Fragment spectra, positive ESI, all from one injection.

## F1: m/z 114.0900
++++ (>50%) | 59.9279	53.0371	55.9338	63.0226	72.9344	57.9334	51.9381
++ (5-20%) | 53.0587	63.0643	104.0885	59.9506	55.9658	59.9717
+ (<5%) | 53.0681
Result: Ion formula probably C6H12NO+. A better scan would help confirm this. Some main peaks are unassigned, so the spectrum may be mixed. Retention time: 1246 s.

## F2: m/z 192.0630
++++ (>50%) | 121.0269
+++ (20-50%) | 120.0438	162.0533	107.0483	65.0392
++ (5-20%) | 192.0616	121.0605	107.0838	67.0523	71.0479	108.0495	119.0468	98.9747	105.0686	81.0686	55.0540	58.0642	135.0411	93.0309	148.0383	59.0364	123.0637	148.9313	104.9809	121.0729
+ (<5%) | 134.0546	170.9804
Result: Ion formula probably C10H10NO3+. Retention time: 1247 s.
Annotated peaks: 192.0616: precursor; 162.0533: C9H8NO2+; 148.0383: C8H6NO2+; 121.0269: C7H5O2+; 120.0438: C7H6NO+; 107.0483: C7H7O+; 105.0686: C8H9+; 71.0479: C4H7O+; 55.0540: C4H7+

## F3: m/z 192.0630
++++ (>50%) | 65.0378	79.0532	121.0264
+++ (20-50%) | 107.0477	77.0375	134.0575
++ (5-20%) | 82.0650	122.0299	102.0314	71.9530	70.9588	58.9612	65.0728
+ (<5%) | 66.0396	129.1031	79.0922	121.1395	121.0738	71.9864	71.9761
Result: Ion formula probably C10H10NO3+. A better scan would help confirm this. Retention time: 1247 s.
Annotated peaks: 121.0264: C7H5O2+; 107.0477: C7H7O+; 79.0532: C6H7+; 77.0375: C6H5+; 65.0378: C5H5+

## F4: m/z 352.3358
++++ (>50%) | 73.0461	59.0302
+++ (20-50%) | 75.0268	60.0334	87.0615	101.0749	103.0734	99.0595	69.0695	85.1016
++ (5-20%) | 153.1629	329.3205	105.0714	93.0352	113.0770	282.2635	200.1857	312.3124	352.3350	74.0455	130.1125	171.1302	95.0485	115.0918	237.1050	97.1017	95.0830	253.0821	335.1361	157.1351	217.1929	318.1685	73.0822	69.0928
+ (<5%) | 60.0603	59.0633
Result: Low-mass fragments fit 69.0695 C5H9+. Retention time: 1249 s.

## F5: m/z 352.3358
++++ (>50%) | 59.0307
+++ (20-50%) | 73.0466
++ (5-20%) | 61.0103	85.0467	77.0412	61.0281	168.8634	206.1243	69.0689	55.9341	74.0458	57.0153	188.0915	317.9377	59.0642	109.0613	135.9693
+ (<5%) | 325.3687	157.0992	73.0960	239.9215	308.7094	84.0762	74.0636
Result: Low-mass fragments fit 69.0689 C5H9+, 61.0281 C2H5O2+. Retention time: 1250 s.

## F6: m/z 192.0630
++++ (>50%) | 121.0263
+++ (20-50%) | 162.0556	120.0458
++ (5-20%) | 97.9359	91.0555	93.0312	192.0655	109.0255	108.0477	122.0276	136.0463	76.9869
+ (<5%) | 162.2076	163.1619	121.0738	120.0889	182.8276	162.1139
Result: Ion formula probably C10H10NO3+. A better scan would help confirm this. Some main peaks are unassigned, so the spectrum may be mixed. Retention time: 1250 s.

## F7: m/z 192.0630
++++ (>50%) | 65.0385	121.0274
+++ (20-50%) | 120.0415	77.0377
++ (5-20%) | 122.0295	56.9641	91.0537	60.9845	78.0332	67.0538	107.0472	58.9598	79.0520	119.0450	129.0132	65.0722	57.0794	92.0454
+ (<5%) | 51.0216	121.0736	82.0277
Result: Ion formula probably C10H10NO3+. Retention time: 1251 s.
Annotated peaks: 121.0274: C7H5O2+; 107.0472: C7H7O+; 91.0537: C7H7+; 78.0332: C5H4N+; 77.0377: C6H5+; 67.0538: C5H7+; 65.0385: C5H5+; 51.0216: C4H3+

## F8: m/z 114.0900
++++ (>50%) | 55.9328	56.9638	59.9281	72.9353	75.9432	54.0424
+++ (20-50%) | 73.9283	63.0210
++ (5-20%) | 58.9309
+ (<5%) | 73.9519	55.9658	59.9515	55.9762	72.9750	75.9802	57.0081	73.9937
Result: Composition C6H12NO+; not identified further. A better scan would help confirm this. Some main peaks are unassigned, so the spectrum may be mixed. Retention time: 1252 s.

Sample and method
Acquired on: 6520 Quadrupole Time-of-Flight LC/MS
Run type: blank
Project: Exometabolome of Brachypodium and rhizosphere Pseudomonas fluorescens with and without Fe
Keywords: Grass, Pseudomonas, Iron deficiency, Phytosiderophore
